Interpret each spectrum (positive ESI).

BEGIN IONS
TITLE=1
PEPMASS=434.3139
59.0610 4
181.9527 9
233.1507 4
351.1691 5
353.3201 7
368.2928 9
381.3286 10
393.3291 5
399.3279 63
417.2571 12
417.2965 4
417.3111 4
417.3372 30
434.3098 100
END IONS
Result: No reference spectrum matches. No formula scored well. By mass alone: 59.0610 C2H7N2+. Retention time: 193 s.

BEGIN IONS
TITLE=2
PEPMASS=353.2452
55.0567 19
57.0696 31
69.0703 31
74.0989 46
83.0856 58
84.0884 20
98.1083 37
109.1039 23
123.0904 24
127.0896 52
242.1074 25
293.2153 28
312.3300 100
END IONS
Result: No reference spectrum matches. No formula scored well. By mass alone: 83.0856 C6H11+, 69.0703 C5H9+, 57.0696 C4H9+. Retention time: 336 s.

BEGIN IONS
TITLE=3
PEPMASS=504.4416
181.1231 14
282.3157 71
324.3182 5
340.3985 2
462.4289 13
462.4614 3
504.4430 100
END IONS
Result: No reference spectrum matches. Formula candidates: C32H58NO3+, score 0.78. The first would be C32H57NO3 as [M+H]+. Under C32H58NO3+: fragments: 462.4289 C30H56NO2+, 282.3157 C19H40N+, 181.1231 C11H17O2+. Precursor loses C2H2O to 462.4289. Retention time: 387 s.

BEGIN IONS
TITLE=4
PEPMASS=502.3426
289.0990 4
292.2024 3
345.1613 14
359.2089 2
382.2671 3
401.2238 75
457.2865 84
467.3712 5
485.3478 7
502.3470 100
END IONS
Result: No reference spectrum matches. Formula candidates: C32H44N3O2+, score 0.23. Precursor loses C2H7N to 457.2865. Retention time: 223 s.

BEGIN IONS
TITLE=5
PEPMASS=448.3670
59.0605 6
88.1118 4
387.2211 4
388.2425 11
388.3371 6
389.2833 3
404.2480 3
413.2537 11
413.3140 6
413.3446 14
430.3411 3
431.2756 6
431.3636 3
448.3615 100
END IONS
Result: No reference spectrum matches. No formula scored well. By mass alone: 88.1118 C5H14N+, 59.0605 C2H7N2+. Retention time: 147 s.

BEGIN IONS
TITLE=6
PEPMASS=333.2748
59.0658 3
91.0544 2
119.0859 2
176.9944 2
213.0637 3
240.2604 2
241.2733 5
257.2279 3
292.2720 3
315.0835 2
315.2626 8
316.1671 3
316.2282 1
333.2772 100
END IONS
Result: Best ion formula, uncertain: C20H38NaO2+. This ion alone may not settle the call. Retention time: 106 s.

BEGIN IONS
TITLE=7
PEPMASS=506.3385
88.1126 26
265.0618 9 C13H14O4P+
321.1248 16 C17H22O4P+
377.1884 43 C21H30O4P+
433.2534 32
433.2862 4
448.4090 3
489.3115 100 C29H46O4P+ (loss of NH3)
506.3459 22
END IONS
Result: Best ion formula, uncertain: C29H49NO4P+. Confidence 0.76. Retention time: 285 s.

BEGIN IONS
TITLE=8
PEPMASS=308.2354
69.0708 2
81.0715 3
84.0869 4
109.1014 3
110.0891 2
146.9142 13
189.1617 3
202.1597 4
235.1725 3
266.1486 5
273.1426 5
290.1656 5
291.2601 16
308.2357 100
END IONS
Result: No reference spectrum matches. No formula scored well. By mass alone: 109.1014 C8H13+, 69.0708 C5H9+. Retention time: 157 s.

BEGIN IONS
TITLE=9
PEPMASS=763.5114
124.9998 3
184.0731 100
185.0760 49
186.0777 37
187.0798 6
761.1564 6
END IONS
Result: Best ion formula, uncertain: C41H74NNaO8P+. What was isolated is the M+1 isotope of that ion. Confidence 0.62. Retention time: 403 s.

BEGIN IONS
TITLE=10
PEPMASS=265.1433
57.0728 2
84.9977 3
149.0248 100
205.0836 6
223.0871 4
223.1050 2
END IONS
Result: Best ion formula, uncertain: C15H21O4+. This spectrum alone may not be enough to confirm it. Retention time: 192 s.

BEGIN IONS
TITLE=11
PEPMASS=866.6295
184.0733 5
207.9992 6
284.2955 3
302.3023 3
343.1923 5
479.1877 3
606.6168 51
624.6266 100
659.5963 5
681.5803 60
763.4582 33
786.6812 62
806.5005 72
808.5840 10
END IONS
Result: A weak lead: SHexCer 40:1;O2, C46H89NO11S, [M+H]+. What was isolated is the M+2 isotope of that ion. Confidence 0.61. Retention time: 417 s.

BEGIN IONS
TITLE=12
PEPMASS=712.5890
189.1354 3
293.2269 3 C22H29+
311.2416 7
367.3212 64 C23H43O3+
385.2679 8
439.3273 7 C25H45NO5+•
453.3646 5
537.4893 5 C34H65O4+
551.4907 5
565.5099 3
677.5167 3
677.5558 15
695.5583 26 C45H75O5+ (loss of NH3)
712.5917 100 C45H78NO5+ (precursor)
END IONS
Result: Best ion formula, uncertain: C45H78NO5+. Retention time: 482 s.

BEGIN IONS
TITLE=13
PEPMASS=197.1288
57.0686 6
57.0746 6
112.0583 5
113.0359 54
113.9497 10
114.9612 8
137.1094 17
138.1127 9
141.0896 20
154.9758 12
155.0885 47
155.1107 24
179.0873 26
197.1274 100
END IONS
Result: Best ion formula, uncertain: C10H17N2O2+. This scan alone may not settle the call. Retention time: 90 s.

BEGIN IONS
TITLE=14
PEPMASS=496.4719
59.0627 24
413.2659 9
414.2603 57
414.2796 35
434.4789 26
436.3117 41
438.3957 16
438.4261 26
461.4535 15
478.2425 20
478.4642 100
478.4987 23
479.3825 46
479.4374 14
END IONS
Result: Best ion formula, uncertain: C31H62NO3+. Retention time: 288 s.

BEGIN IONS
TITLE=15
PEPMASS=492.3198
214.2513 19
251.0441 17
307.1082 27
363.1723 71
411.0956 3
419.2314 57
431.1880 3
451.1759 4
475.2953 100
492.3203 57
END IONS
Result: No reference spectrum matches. Formula candidates: C30H42N3O3+, score 0.31. Precursor loses NH3 to 475.2953. Retention time: 99 s.

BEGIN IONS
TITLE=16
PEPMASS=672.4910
283.2315 1
285.2427 28 C17H33O3+
311.2621 3 C22H33N+•
362.2419 1
388.2635 18 C20H39NO4P+
408.2518 2 C19H39NO6P+
413.2843 3
427.3078 3
441.3174 1
509.4585 15 C32H61O4+
523.4719 2 C33H63O4+
531.4785 10 C35H63O3+
654.4899 1 C37H69NO6P+ (loss of H2O)
672.4968 100 C37H71NO7P+ (precursor)
END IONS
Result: A weak lead: PE O-32:3, C37H70NO7P, [M+H]+. Confidence 0.64. Retention time: 364 s.

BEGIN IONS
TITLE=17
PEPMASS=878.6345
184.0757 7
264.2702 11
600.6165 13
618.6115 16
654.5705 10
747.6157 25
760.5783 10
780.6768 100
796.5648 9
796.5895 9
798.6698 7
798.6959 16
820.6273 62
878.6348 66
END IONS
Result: Composition C47H92NO11S+; not identified further. This scan alone may not settle the call. Retention time: 424 s.

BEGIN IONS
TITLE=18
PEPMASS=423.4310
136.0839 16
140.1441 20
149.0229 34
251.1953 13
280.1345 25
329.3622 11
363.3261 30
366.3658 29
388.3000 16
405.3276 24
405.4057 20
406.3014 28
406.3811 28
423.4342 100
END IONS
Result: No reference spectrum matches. No formula scored well. By mass alone: 140.1441 C9H18N+. Retention time: 234 s.

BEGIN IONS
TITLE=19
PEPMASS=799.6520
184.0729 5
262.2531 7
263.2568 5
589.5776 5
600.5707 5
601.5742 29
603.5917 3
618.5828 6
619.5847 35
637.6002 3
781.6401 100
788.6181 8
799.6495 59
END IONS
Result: Best ion formula, uncertain: C46H88NO9+. What was isolated is the M+1 isotope of that ion. Confidence 0.51. Retention time: 437 s.

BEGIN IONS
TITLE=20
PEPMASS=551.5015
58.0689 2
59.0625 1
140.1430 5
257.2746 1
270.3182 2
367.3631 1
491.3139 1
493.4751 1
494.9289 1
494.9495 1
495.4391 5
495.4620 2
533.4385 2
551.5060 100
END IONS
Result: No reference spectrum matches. No formula scored well. Precursor loses C4H8 to 495.4391. By mass alone: 140.1430 C9H18N+. Retention time: 288 s.

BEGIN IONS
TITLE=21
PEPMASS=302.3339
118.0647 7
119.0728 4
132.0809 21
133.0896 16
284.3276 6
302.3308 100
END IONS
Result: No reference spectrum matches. No formula scored well. Retention time: 300 s.

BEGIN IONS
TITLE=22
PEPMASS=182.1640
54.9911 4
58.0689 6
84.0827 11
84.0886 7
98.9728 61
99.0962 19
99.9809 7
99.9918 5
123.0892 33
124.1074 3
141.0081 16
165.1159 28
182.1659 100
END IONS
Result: Best ion formula, uncertain: C10H20N3+. This scan alone may not settle the call. Retention time: 93 s.

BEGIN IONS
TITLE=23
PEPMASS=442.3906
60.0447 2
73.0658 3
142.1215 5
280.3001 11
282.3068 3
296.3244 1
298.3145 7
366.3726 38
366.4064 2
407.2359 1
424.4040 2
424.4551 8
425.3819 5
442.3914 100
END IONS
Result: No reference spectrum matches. Formula candidates: C26H52NO4+, score 0.57. The first would be C26H51NO4 as [M+H]+. Under C26H52NO4+: main product ions: 366.3726 C24H48NO+, 280.3001 C19H38N+, 73.0658 C4H9O+. Retention time: 359 s.

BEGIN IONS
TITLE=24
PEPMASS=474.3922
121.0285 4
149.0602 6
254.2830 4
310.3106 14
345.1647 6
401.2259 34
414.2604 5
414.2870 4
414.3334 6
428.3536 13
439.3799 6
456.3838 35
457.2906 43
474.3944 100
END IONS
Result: Best ion formula, uncertain: C28H53NNaO3+. This ion alone may not settle the call. Retention time: 237 s.

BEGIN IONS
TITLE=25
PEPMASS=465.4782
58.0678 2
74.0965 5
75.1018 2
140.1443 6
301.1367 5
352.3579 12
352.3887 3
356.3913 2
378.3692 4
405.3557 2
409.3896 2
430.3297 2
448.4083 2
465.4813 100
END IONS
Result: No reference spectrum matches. Formula candidates: C30H61N2O+, score 0.12. By mass alone: 140.1443 C9H18N+, 74.0965 C4H12N+. Retention time: 306 s.

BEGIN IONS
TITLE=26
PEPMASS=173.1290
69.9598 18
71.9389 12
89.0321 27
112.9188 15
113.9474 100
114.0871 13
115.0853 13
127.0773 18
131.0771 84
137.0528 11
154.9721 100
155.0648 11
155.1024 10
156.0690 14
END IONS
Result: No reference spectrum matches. No formula scored well. Retention time: 20 s.

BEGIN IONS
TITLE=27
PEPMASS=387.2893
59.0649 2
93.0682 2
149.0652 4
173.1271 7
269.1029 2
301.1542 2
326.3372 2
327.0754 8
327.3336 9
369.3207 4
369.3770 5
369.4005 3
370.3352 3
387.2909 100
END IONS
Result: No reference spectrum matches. No formula scored well. Retention time: 296 s.

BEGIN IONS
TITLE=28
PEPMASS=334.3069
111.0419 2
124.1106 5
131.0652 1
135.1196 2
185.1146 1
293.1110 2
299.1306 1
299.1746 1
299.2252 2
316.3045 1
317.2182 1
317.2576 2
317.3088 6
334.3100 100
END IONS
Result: Best ion formula, uncertain: C20H41NNaO+. This ion alone may not settle the call. Retention time: 228 s.

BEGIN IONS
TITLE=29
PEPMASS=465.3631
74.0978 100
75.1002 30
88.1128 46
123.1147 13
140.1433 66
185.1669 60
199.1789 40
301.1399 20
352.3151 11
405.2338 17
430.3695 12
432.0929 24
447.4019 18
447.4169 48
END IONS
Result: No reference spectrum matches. No formula scored well. By mass alone: 140.1433 C9H18N+, 88.1128 C5H14N+. Retention time: 234 s.

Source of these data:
Organism or sample type: Mus musculus
Study design: Male C57BL6 mice were fed control or high-fat diet, some given streptozotocin, and some switched back from high-fat to control chow (diet reversal). Plasma, sciatic nerve and dorsal root ganglia were collected at 16 or 24 weeks of age to study effects on neuropathy by lipidomics.
Sample metadata: treatment: control diet; strain: C57BL/6; time: 24 weeks of age; material: dorsal root ganglia
Study: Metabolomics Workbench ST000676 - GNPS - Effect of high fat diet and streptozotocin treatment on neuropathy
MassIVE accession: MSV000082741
